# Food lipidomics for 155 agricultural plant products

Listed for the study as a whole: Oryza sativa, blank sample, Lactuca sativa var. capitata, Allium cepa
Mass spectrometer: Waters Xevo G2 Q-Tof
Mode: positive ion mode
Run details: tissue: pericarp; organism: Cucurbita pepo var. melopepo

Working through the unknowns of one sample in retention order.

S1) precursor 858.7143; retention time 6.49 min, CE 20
strong (>30%): 267.2679 [C18H35O+] 411.3056 [C31H39+] 429.3219 [C24H45O6+] 430.3121 716.6571 [C46H86NO4+ (loss of C7H10O3)]
medium (5-30%): 109.1012 [C8H13+] 123.1089 127.0372 [C6H7O3+] 127.0448 139.1449 145.0498 [C6H9O4+] 267.2450 285.2816 [C18H37O2+] 395.3710 [C29H47+] 411.3205 412.3205 [C27H42NO2+] 429.3392 430.3406 576.4427 715.6627 [C47H87O4+ (loss of C6H9NO3)] 717.6651 [C43H89O7+ (loss of C10H7N)] 717.6993
weak (<5%): 109.0324 111.1171 [C8H15+] 193.1910 201.1614 249.2579 320.2819 [C17H38NO4+]
Assignment: Ion formula probably C53H96NO7+. Estimated probability 0.65.

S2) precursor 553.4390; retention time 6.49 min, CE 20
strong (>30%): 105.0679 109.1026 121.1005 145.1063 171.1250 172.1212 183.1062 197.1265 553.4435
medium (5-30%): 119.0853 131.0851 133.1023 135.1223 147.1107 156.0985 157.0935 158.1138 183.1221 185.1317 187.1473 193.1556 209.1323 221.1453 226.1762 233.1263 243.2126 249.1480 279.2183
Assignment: Ion formula probably C40H57O+. This scan alone may not settle the call. Some main peaks are unassigned, so the spectrum may be mixed.

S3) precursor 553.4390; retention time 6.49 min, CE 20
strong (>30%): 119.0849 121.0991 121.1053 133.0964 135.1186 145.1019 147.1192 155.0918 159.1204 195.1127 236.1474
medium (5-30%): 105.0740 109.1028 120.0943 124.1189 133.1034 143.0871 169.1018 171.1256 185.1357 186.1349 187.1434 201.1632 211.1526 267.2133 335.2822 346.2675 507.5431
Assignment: Ion formula probably C40H57O+. This scan alone may not settle the call. Some main peaks are unassigned, so the spectrum may be mixed.

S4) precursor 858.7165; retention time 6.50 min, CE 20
strong (>30%): 429.3196 716.6693
medium (5-30%): 111.1180 [C8H15+] 123.1181 [C9H15+] 127.0367 145.0495 [C6H9O4+] 256.2231 267.2708 [C18H35O+] 395.3713 [C29H47+] 411.3005 [C31H39+] 411.3178 430.3166 [C23H44NO6+] 430.3401 431.3282 [C31H43O+] 715.6617 [C47H87O4+ (loss of C6H9NO3)] 716.6290 717.6774 [C47H89O4+ (loss of C6H7NO3)]
weak (<5%): 109.0317 153.1628 201.1510 255.2109 [C19H27+] 263.2341 268.2704 285.2657 286.2909 297.2599 313.2880 396.3867
Assignment: Ion formula probably C53H96NO7+. This scan alone may not settle the call. Estimated probability 0.87.

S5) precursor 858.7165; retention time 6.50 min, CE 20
strong (>30%): 429.3257 716.6589 [C46H86NO4+ (loss of C7H10O3)]
medium (5-30%): 109.0318 127.0420 137.1368 145.0504 [C6H9O4+] 267.2669 [C18H35O+] 268.2617 [C17H34NO+] 395.3525 [C25H47O3+] 395.3751 411.3088 411.3242 [C28H43O2+] 412.3099 430.3257 715.6519 717.6686 [C47H89O4+ (loss of C6H7NO3)] 718.6790
weak (<5%): 105.0774 108.0941 127.0336 167.1859 250.2622 311.2765 313.2852 396.3581 397.3792 671.5899 717.7084 [C48H93O3+ (loss of C5H3NO4)]
Assignment: Ion formula probably C53H96NO7+. Estimated probability 0.59.

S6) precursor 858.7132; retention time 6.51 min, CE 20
strong (>30%): 267.2695 [C18H35O+] 411.3100 [C24H43O5+] 429.3212 [C24H45O6+] 430.3237 716.6703
medium (5-30%): 109.0295 [C6H5O2+] 109.1024 [C8H13+] 127.0418 145.0480 [C6H9O4+] 165.1592 255.2127 [C19H27+] 268.2635 [C17H34NO+] 285.2802 [C18H37O2+] 327.3070 [C24H39+] 395.3725 411.2682 [C30H35O+] 412.3203 [C27H42NO2+] 715.6543 [C47H87O4+ (loss of C6H9NO3)] 717.6615 719.6783
weak (<5%): 111.1154 123.1125 306.2720 412.3010 [C30H38N+] 413.3241 431.3235 717.6982 787.6694
Assignment: Ion formula probably C53H96NO7+. This scan alone may not settle the call. Estimated probability 0.74.

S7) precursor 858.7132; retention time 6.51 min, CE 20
strong (>30%): 429.3202 [C24H45O6+] 716.6478 716.6768
medium (5-30%): 123.1161 [C9H15+] 127.0108 127.0355 145.0512 [C6H9O4+] 161.1359 267.2661 [C18H35O+] 285.2796 [C18H37O2+] 395.3611 411.3054 [C31H39+] 411.3216 [C28H43O2+] 412.3205 [C27H42NO2+] 430.3025 430.3257 715.6617 [C47H87O4+ (loss of C6H9NO3)] 715.6984 [C48H91O3+ (loss of C5H5NO4)] 717.6561
weak (<5%): 109.0279 109.0973 127.0463 146.0560 215.1771 268.2749 395.3802 396.3801 [C25H50NO2+] 717.6254
Assignment: Ion formula probably C53H96NO7+. Estimated probability 0.58.

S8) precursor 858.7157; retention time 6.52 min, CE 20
strong (>30%): 429.3189 430.3265 716.6591 [C46H86NO4+ (loss of C7H10O3)]
medium (5-30%): 109.1038 127.0383 [C6H7O3+] 255.1995 267.2716 393.3147 [C28H41O+] 395.3596 395.3775 411.3141 412.3175 431.3290 715.6481 [C43H87O7+ (loss of C10H9N)] 715.6786 716.6835 717.6522 [C50H85O2+ (loss of C3H11NO5)] 717.6827
weak (<5%): 151.1511 173.1189 203.1797 285.2819 [C18H37O2+] 297.2493 306.2818 [C20H36NO+] 367.3268 395.3148 [C24H43O4+] 718.6615 823.6877 [C53H91O6+ (loss of H2O + NH3)]
Assignment: Ion formula probably C53H96NO7+. Estimated probability 0.58.
